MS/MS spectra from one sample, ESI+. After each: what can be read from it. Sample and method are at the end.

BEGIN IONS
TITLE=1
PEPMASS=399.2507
85.0289 55 C4H5O2+
119.0845 97 C9H11+
133.0628 97 C7H10NaO+
134.0660 63
135.0794 128 C9H11O+
136.0816 117
199.0716 233 C11H12NaO2+
207.0986 91 C10H16NaO3+ (loss of C13H20O)
208.1028 126
263.1245 98 C13H20NaO4+ (loss of C10H16)
264.1290 212
299.1598 337 C17H24NaO3+ (loss of C6H12O)
318.2955 59
399.2486 999 C23H36NaO4+ (precursor)
END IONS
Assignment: Tentative composition C23H36NaO4+. RT = 1.1 min

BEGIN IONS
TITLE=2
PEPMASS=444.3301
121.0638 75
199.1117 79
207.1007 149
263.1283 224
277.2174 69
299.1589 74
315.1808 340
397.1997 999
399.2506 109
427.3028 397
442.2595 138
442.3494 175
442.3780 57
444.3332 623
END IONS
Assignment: Tentative composition C24H46NO6+. A better scan would help confirm this. Some main peaks are unassigned, so the spectrum may be mixed. RT = 1.2 min

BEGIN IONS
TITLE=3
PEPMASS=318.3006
57.0707 22
88.0723 31
102.0919 25
130.9419 29
186.9989 28
243.0667 36
256.2610 350
265.2491 41
274.2724 999 C16H36NO2+ (loss of C2H4O)
283.2646 117 C18H35O2+ (loss of H2O + NH3)
299.1176 29
299.2588 93
301.2725 36
318.2990 926 C18H40NO3+ (precursor)
END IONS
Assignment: Ion formula C18H40NO3+; adduct and structure open. A better scan would help confirm this. RT = 1.1 min

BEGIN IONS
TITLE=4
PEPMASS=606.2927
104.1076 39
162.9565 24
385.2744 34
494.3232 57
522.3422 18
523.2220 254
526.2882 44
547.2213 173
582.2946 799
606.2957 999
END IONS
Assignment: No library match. Ranked ion formulas (unconfirmed): C30H50KNO7P+, score 0.27. Mass differences fit C3H9N to 547.2213. RT = 1.2 min

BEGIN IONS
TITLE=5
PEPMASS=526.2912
184.0730 241 C5H15NO4P+
185.0770 119
186.0766 70
354.2763 22
385.2736 946 C25H37O3+ (loss of C2H8NO4P)
457.2322 73 C23H38O7P+ (loss of C4H7N)
478.3186 31
504.3380 21
508.2837 41 C27H43NO6P+ (loss of H2O)
516.3032 136
522.3456 667
526.2916 999 C27H45NO7P+ (precursor)
END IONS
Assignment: Tentative composition C27H45NO7P+. A better scan would help confirm this. RT = 1.2 min

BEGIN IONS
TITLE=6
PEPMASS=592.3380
104.1071 14
146.9809 34 C2H5NaO4P+
313.2728 28 C19H37O3+
387.2883 25
409.2705 36
459.2469 109
518.3201 160
533.2627 397 C27H43NaO7P+ (loss of C3H9N)
592.3368 999 C30H52NNaO7P+ (precursor)
END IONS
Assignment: Ion C30H52NNaO7P+, likely [M+Na]+ of C30H52NO7P; structure open. RT = 1.5 min

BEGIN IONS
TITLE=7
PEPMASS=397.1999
101.0239 42 C4H5O3+
107.0860 99 C8H11+
119.0857 244 C9H11+
129.0555 48 C6H9O3+
133.0647 216 C9H9O+
135.0806 469 C9H11O+
145.1009 48 C11H13+
149.0953 67 C10H13O+
157.1018 52 C12H13+
171.1161 48 C13H15+
199.1113 74 C14H15O+ (loss of C10H14O4)
207.1011 326 C12H15O3+ (loss of C12H14O2)
263.1278 300 C15H19O4+ (loss of C9H10O)
397.2009 999 C24H29O5+ (precursor)
END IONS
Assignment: Tentative composition C24H29O5+. RT = 1.2 min.
Ranked candidates for C24H30O6 [M+H-H2O]+: Dimethyldibenzylidene sorbitol, Cc1ccc(C2OC3COC(c4ccc(C)c(C)c4)OC3C(C(O)CO)O2)cc1C: 10% | Cc1cc(C)cc(C2OC3COC(c4cc(C)cc(C)c4)OC3C(C(O)CO)O2)c1: 3% | something else: 87%

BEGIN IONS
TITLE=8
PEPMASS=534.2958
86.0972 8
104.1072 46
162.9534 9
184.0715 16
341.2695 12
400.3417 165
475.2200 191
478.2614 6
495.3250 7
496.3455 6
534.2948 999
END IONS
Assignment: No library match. Formula: undetermined. Mass differences fit C3H9N to 475.2200. Fragments with one fitting formula: 104.1072 C5H14NO+. Commonly read as 104.1072 (choline), though other structures fit. RT = 1.6 min

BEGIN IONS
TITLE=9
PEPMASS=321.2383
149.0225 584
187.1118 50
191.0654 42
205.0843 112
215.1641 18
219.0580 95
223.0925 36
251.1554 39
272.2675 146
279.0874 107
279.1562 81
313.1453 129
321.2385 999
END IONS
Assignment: Tentative composition C18H34NaO3+. This ion alone may not settle the call. RT = 1.1 min

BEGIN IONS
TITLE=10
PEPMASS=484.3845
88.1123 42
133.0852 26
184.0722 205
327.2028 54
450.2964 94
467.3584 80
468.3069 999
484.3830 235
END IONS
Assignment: Tentative composition C24H54NO8+. A better scan would help confirm this. Some main peaks are unassigned, so the spectrum may be mixed. RT = 1.1 min

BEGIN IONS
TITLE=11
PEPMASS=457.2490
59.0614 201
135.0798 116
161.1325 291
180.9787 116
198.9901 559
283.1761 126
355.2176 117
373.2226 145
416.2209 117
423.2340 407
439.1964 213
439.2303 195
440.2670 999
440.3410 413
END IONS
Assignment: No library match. Formula: undetermined. Fragments with one fitting formula: 161.1325 C12H17+, 59.0614 C2H7N2+. RT = 1.0 min

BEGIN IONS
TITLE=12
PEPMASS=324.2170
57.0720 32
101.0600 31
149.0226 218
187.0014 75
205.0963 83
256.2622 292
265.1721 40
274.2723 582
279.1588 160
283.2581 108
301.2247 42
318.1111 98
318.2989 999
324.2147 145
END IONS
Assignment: Tentative composition C18H30NO4+. Some main peaks are unassigned, so the spectrum may be mixed. RT = 1.1 min

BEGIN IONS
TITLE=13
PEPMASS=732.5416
89.0602 7 C4H9O2+
133.0853 34 C6H13O3+
177.1107 22 C8H17O4+
184.0726 10
221.1380 9 C10H21O5+
502.3291 7
503.3025 6 C22H47O12+
518.3193 9 C22H48NO12+
520.3378 112
547.3312 134 C24H51O13+ (loss of C12H27N)
578.3919 9
614.1788 6
715.5168 16 C36H75O13+ (loss of NH3)
732.5466 999 C36H78NO13+ (precursor)
END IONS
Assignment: Tentative composition C36H78NO13+. A better scan would help confirm this. RT = 1.5 min.
Ranked candidates for C36H74O13 [M+NH4]+: CCCCCCCCCCCCOCCOCCOCCOCCOCCOCCOCCOCCOCCOCCOCCOCCO: 22% | CCCCCCCCCCC(C)OCCOCCOCCOCCOCCOCCOCCOCCOCCOCCOCCOCCO (in silico): 3% | something else: 75%

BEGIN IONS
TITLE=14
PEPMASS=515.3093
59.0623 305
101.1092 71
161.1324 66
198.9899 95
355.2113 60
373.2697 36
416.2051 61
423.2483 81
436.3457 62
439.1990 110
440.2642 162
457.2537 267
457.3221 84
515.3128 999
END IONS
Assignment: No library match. Formula: undetermined. Fragments with one fitting formula: 161.1324 C12H17+. RT = 1.0 min

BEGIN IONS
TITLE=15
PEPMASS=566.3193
146.9812 68 C2H5NaO4P+
184.0733 39
361.2733 24
383.2573 65
383.3351 11
391.2521 12
473.2647 111
481.2336 103 C23H39NaO7P+ (loss of C5H11N)
493.1765 14
507.2469 257 C25H41NaO7P+ (loss of C3H9N)
540.3036 217
540.4420 8
548.3114 14 C28H48NNaO6P+ (loss of H2O)
566.3210 999 C28H50NNaO7P+ (precursor)
END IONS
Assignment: Ion C28H50NNaO7P+, likely [M+Na]+ of C28H50NO7P; structure open. RT = 1.1 min

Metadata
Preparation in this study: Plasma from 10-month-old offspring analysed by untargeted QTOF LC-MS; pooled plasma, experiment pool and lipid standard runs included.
Study design: Mouse dams were fed control, Mediterranean or Western high-fat diets, with or without bisphenol A, before and during pregnancy and lactation. Offspring were weaned onto control diet and their plasma was profiled by untargeted LC-MS at 10 months. The study asks whether prenatal diet affects metabolic programming.
Run type: pooled QC
Data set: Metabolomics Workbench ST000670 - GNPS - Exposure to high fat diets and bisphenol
